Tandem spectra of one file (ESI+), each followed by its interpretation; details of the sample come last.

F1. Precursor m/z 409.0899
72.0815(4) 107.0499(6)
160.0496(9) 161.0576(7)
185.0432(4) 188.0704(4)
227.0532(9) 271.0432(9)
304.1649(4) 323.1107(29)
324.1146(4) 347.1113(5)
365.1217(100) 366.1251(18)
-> Tentative composition C17H22KO9+. This ion alone may not settle the call. Observed at 10.4 min.

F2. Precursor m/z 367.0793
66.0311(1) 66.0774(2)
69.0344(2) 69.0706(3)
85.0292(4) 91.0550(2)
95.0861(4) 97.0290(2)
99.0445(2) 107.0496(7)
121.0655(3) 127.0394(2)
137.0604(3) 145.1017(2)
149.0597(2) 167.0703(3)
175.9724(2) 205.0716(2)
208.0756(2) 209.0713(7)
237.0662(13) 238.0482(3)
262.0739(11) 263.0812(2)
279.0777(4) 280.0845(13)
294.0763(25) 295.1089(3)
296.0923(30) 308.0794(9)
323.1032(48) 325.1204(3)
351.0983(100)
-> Tentative composition C15H20KO8+. This ion alone may not settle the call. Much of the strong signal is not assigned to this ion. Observed at 10.4 min.

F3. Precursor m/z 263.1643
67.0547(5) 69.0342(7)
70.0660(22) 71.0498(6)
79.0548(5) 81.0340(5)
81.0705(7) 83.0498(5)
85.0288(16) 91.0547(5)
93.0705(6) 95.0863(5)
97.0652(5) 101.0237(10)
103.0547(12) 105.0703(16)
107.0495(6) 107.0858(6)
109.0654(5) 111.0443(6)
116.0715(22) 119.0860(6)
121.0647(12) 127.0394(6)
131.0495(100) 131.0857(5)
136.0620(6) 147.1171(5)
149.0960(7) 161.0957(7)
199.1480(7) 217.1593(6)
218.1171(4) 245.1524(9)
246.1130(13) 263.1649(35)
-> Fragments with one fitting formula: 147.1171 C11H15+, 127.0394 C6H7O3+, 119.0860 C9H11+, 111.0443 C6H7O2+, 107.0858 C8H11+, 107.0495 C7H7O+, 105.0703 C8H9+, 103.0547 C8H7+, 101.0237 C4H5O3+, 95.0863 C7H11+, 93.0705 C7H9+, 91.0547 C7H7+, 85.0288 C4H5O2+, 83.0498 C5H7O+, 81.0705 C6H9+, 71.0498 C4H7O+, 69.0342 C4H5O+. Observed at 10.5 min.

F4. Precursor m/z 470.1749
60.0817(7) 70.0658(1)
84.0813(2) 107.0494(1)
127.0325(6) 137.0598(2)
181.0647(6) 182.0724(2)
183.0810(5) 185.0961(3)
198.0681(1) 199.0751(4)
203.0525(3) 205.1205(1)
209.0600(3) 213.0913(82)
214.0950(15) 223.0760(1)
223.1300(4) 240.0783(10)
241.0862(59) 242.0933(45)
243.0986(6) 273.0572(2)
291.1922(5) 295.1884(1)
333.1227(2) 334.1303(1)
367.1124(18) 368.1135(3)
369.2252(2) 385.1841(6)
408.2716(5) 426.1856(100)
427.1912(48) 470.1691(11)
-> Precursor loses CO2 to 426.1856. Ranked ion formulas (unconfirmed): C24H28N3O5S+ 0.52. If right, neutral C24H27N3O5S, [M+H]+. If C24H28N3O5S+: main product ions: 426.1856 C23H28N3O3S+, 367.1124 C20H19N2O3S+, 242.0933 C13H12N3O2+, 240.0783 C13H10N3O2+, 199.0751 C5H15N2O4S+, 127.0325 C5H7N2S+, 60.0817 C3H10N+. Observed at 10.5 min.

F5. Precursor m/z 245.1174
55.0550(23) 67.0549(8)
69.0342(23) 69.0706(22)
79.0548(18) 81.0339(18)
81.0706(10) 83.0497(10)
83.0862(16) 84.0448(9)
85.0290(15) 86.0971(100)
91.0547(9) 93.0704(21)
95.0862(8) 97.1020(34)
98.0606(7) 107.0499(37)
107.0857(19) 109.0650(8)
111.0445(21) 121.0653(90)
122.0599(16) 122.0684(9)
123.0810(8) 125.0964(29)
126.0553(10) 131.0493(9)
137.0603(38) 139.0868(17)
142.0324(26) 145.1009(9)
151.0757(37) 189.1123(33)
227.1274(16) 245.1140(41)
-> Fragments with one fitting formula: 139.0868 C7H11N2O+, 137.0603 C8H9O2+, 131.0493 C9H7O+, 125.0964 C8H13O+, 123.0810 C8H11O+, 121.0653 C8H9O+, 111.0445 C6H7O2+, 109.0650 C7H9O+, 107.0857 C8H11+, 107.0499 C7H7O+, 98.0606 C5H8NO+, 97.1020 C7H13+, 95.0862 C7H11+, 93.0704 C7H9+, 91.0547 C7H7+, 86.0971 C5H12N+, 85.0290 C4H5O2+, 84.0448 C4H6NO+, 83.0862 C6H11+, 83.0497 C5H7O+, 81.0706 C6H9+, 81.0339 C5H5O+, 79.0548 C6H7+, 69.0706 C5H9+, 69.0342 C4H5O+, 67.0549 C5H7+. Observed at 10.5 min.

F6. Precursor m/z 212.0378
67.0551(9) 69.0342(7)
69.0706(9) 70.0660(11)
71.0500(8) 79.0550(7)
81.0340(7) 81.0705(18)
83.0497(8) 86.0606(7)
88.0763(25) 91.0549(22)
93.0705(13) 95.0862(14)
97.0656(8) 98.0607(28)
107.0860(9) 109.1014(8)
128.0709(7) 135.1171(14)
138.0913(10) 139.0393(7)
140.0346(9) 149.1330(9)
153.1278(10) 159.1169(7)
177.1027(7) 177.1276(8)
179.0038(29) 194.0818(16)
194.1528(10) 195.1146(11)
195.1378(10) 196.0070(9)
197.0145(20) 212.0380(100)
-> Ranked ion formulas (unconfirmed): C9H10NO3S+ 0.93. If right, neutral C9H9NO3S, [M+H]+. If C9H10NO3S+: fragment formulas: 196.0070 C8H6NO3S+, 140.0346 C6H6NO3+, 139.0393 C7H7O3+, 98.0607 C5H8NO+, 97.0656 C6H9O+, 93.0705 C7H9+, 91.0549 C7H7+, 83.0497 C5H7O+, 81.0705 C6H9+, 81.0340 C5H5O+, 79.0550 C6H7+, 71.0500 C4H7O+, 69.0342 C4H5O+, 67.0551 C5H7+. Observed at 10.5 min.

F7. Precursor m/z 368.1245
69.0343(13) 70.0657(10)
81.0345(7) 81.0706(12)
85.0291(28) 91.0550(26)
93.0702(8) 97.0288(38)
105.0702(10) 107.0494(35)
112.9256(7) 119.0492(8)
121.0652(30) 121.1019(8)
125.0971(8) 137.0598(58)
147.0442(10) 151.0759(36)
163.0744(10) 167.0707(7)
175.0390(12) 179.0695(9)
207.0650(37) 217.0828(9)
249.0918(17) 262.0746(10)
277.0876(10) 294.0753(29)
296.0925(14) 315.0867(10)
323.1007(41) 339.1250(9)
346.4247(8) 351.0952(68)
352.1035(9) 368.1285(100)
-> Fragments with one fitting formula: 125.0971 C8H13O+, 121.1019 C9H13+, 121.0652 C8H9O+, 107.0494 C7H7O+, 105.0702 C8H9+, 97.0288 C5H5O2+, 93.0702 C7H9+, 91.0550 C7H7+, 85.0291 C4H5O2+, 81.0706 C6H9+, 70.0657 C4H8N+. Observed at 10.5 min.

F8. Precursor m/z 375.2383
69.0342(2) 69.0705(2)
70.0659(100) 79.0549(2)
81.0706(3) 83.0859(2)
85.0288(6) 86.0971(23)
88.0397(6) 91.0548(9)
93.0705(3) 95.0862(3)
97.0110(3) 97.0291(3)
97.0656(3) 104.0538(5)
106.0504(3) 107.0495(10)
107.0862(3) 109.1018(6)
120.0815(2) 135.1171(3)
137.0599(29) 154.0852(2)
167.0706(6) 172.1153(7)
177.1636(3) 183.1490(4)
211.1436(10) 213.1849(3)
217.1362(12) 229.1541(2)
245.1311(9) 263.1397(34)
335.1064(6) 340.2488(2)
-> Fragments with one fitting formula: 109.1018 C8H13+, 107.0495 C7H7O+, 91.0548 C7H7+, 88.0397 C3H6NO2+, 86.0971 C5H12N+, 85.0288 C4H5O2+. Observed at 10.5 min.

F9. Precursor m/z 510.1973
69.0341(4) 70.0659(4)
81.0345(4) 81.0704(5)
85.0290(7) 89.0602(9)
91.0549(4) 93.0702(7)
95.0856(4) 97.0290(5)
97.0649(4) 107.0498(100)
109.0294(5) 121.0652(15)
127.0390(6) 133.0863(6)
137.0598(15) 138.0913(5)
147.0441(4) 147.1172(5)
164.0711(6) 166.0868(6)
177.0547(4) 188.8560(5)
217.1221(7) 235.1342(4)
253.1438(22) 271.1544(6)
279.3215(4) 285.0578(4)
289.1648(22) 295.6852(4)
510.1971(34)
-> Tentative composition C24H32NO11+. Confidence 0.63. Observed at 10.5 min.
Peaks:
510.1971 = C24H32NO11+ (precursor)
289.1648 = C14H25O6+
271.1544 = C14H23O5+
253.1438 = C14H21O4+
177.0547 = C10H9O3+
166.0868 = C9H12NO2+
164.0711 = C9H10NO2+
147.1172 = C11H15+
137.0598 = C8H9O2+
133.0863 = C6H13O3+
127.0390 = C6H7O3+
121.0652 = C8H9O+
109.0294 = C6H5O2+
107.0498 = C7H7O+
97.0649 = C6H9O+
97.0290 = C5H5O2+
95.0856 = C7H11+
93.0702 = C7H9+
89.0602 = C4H9O2+
85.0290 = C4H5O2+
81.0704 = C6H9+
69.0341 = C4H5O+

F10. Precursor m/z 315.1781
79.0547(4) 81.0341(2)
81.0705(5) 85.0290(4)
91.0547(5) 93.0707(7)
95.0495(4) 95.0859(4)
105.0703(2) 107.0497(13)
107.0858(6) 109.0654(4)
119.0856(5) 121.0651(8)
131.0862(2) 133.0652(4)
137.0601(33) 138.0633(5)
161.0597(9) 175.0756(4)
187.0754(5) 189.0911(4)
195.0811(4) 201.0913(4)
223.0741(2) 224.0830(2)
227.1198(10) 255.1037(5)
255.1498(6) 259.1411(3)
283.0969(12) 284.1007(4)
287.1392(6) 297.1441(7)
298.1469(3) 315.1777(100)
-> Ion C14H28NaO6+, likely [M+Na]+ of C14H28O6; structure open. This ion alone may not settle the call. Confidence 0.82. Observed at 10.5 min.
Peaks:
315.1777 = C14H28NaO6+ (precursor)
137.0601 = C8H9O2+
133.0652 = C9H9O+
131.0862 = C10H11+
121.0651 = C8H9O+
119.0856 = C9H11+
109.0654 = C7H9O+
107.0858 = C8H11+
107.0497 = C7H7O+
105.0703 = C8H9+
95.0859 = C7H11+
95.0495 = C6H7O+
93.0707 = C7H9+
91.0547 = C7H7+
85.0290 = C4H5O2+
81.0705 = C6H9+
81.0341 = C5H5O+
79.0547 = C6H7+

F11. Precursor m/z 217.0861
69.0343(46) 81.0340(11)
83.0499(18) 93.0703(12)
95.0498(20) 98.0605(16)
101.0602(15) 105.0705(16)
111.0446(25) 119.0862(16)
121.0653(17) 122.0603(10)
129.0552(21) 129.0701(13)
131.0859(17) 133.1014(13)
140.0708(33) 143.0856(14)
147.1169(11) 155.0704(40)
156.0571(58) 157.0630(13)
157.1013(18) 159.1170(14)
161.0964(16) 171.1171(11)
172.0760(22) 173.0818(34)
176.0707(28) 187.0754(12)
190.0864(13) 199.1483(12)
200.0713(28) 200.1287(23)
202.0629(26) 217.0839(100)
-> Precursor loses CH2O to 187.0754, C2H2O3 to 143.0856, C3H2O3 to 131.0859. Fragments with one fitting formula: 172.0760 C11H10NO+, 161.0964 C11H13O+, 140.0708 C7H10NO2+, 131.0859 C10H11+, 129.0701 C10H9+, 122.0603 C7H8NO+, 121.0653 C8H9O+, 119.0862 C9H11+, 111.0446 C6H7O2+, 105.0705 C8H9+, 98.0605 C5H8NO+, 95.0498 C6H7O+, 93.0703 C7H9+, 83.0499 C5H7O+, 81.0340 C5H5O+. Observed at 10.5 min.

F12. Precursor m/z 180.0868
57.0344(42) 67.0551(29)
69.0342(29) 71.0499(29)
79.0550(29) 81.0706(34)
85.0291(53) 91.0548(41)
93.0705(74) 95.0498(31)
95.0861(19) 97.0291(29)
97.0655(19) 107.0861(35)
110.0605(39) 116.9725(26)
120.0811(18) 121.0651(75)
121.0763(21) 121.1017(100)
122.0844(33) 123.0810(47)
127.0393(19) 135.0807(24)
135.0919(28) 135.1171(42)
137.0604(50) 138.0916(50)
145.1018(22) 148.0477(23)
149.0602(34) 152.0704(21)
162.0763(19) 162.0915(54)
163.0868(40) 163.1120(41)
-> Tentative composition C6H14NO5+. A better scan would help confirm this. Much of the strong signal is not assigned to this ion. Observed at 10.6 min.

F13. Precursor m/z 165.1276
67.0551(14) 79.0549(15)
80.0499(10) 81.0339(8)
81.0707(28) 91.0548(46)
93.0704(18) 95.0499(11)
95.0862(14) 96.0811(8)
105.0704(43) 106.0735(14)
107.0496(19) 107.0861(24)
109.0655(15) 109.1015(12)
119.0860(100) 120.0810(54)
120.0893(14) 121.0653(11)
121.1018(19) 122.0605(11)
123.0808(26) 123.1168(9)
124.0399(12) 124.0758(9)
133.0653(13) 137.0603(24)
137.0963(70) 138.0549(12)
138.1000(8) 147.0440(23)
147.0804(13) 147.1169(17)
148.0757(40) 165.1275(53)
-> Precursor loses H2O to 147.1169, C2H4 to 137.0963, C3H6 to 123.0808, C2H6O to 119.0860. Fragments with one fitting formula: 137.0963 C9H13O+, 123.0808 C8H11O+, 121.1018 C9H13+, 121.0653 C8H9O+, 120.0810 C8H10N+, 119.0860 C9H11+, 109.1015 C8H13+, 109.0655 C7H9O+, 107.0861 C8H11+, 107.0496 C7H7O+, 105.0704 C8H9+, 96.0811 C6H10N+, 95.0862 C7H11+, 95.0499 C6H7O+, 93.0704 C7H9+, 91.0548 C7H7+, 81.0339 C5H5O+, 79.0549 C6H7+. Observed at 10.6 min.

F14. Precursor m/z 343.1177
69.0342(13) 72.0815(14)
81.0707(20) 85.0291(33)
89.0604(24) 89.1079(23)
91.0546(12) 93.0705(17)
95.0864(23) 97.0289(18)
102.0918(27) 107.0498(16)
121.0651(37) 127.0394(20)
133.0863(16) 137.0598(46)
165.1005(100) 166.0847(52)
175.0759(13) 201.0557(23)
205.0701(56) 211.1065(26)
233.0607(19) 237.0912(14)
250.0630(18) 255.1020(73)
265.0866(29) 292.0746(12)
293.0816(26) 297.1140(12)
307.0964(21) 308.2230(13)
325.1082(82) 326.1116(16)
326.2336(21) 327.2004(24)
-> Ion C19H19O6+, likely [M+H]+ of C19H18O6; structure open. Confidence 0.96. Observed at 10.6 min.
Ranked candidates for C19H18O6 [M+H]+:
Decarboxylated 8,5'-diferulic acid, COc1cc(C=Cc2cc(C=CC(=O)O)cc(OC)c2O)ccc1O (10%)
other (90%)
Peaks:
325.1082 = C19H17O5+ (loss of H2O)
297.1140 = C18H17O4+ (loss of CH2O2)
293.0816 = C18H13O4+ (loss of CH6O2)
292.0746 = C18H12O4+•
265.0866 = C17H13O3+ (loss of C2H6O3)
255.1020 = C16H15O3+ (loss of C3H4O3)
250.0630 = C16H10O3+•
237.0912 = C16H13O2+
233.0607 = C16H9O2+
201.0557 = C12H9O3+
175.0759 = C11H11O2+
137.0598 = C8H9O2+
127.0394 = C6H7O3+
121.0651 = C8H9O+
107.0498 = C7H7O+
97.0289 = C5H5O2+
95.0864 = C7H11+
93.0705 = C7H9+
91.0546 = C7H7+
89.0604 = C4H9O2+
85.0291 = C4H5O2+
81.0707 = C6H9+
69.0342 = C4H5O+

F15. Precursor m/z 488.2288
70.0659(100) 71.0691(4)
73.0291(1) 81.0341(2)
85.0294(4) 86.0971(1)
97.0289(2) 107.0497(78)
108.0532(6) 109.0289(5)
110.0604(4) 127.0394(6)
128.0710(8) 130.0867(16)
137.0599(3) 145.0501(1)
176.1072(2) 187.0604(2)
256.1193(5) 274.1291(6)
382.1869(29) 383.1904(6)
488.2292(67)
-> Fragments with one fitting formula: 130.0867 C6H12NO2+, 128.0710 C6H10NO2+, 127.0394 C6H7O3+, 109.0289 C6H5O2+, 107.0497 C7H7O+. Observed at 10.6 min.

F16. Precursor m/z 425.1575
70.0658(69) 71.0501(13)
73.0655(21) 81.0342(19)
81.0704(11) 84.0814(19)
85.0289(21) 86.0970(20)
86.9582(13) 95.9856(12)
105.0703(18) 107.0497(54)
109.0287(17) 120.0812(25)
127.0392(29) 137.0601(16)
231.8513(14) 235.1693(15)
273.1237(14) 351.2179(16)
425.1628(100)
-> Fragments with one fitting formula: 127.0392 C6H7O3+, 120.0812 C8H10N+, 109.0287 C6H5O2+, 107.0497 C7H7O+, 105.0703 C8H9+, 86.0970 C5H12N+, 85.0289 C4H5O2+, 84.0814 C5H10N+, 81.0704 C6H9+, 81.0342 C5H5O+, 73.0655 C4H9O+, 70.0658 C4H8N+. Observed at 10.6 min.

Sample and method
Sample origin: Cyrtopodium glutiniferum
MS platform: Q Exactive Plus
Preparation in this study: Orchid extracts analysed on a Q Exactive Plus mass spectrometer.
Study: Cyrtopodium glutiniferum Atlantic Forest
